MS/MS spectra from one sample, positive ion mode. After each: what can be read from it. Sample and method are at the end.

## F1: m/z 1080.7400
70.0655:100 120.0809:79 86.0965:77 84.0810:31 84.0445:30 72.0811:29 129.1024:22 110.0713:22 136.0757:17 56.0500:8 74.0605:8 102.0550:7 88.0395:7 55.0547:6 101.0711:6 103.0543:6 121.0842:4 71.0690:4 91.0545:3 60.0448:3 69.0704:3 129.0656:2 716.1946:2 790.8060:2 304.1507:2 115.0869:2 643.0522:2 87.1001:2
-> Low-mass fragments fit 136.0757 C8H10NO+, 129.1024 C6H13N2O+, 120.0809 C8H10N+, 110.0713 C5H8N3+, 103.0543 C8H7+, 102.0550 C4H8NO2+, 101.0711 C4H9N2O+, 88.0395 C3H6NO2+, 86.0965 C5H12N+, 84.0810 C5H10N+, 84.0445 C4H6NO+, 74.0605 C3H8NO+, 72.0811 C4H10N+, 70.0655 C4H8N+, 56.0500 C3H6N+, 55.0547 C4H7+. Commonly read as 136.0757 (tyrosine immonium), 120.0809 (phenylalanine immonium), 110.0713 (histidine immonium), though other structures fit. No confident formula. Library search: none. Eluted at 276 s.

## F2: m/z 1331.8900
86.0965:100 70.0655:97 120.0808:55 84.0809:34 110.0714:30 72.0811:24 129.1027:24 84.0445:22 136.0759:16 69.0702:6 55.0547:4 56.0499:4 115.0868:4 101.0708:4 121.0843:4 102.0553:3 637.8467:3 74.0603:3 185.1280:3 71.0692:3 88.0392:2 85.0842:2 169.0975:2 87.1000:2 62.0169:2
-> Low-mass fragments fit 136.0759 C8H10NO+, 129.1027 C6H13N2O+, 120.0808 C8H10N+, 110.0714 C5H8N3+, 86.0965 C5H12N+, 84.0809 C5H10N+, 84.0445 C4H6NO+, 72.0811 C4H10N+, 70.0655 C4H8N+, 69.0702 C5H9+. Commonly read as 136.0759 (tyrosine immonium), 120.0808 (phenylalanine immonium), 110.0714 (histidine immonium), though other structures fit. No confident formula. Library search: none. Eluted at 278 s.

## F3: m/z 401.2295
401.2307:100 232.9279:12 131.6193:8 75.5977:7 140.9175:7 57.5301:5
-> Tentative composition C22H34NaO5+. Another ion of the same compound would help confirm this. Eluted at 292 s.

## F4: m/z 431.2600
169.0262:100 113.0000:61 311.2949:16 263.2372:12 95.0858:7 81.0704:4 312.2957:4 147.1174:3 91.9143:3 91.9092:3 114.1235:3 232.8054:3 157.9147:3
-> Low-mass fragments fit 95.0858 C7H11+. Ranked ion formulas (unconfirmed): C24H40NaO3S+ (score 0.10, explains 75%). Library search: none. Eluted at 402 s.

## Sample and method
Sample origin: Mus musculus
Instrument: Q Exactive
Study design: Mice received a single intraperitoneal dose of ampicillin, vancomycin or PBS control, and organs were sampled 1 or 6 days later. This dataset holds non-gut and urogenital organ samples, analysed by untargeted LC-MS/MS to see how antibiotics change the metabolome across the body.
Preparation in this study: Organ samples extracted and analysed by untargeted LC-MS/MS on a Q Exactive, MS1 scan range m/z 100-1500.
Sex: female
Material: lung
Dataset: ABX 3D Mouse Plates 22-28
Keywords: 3DMouse
MassIVE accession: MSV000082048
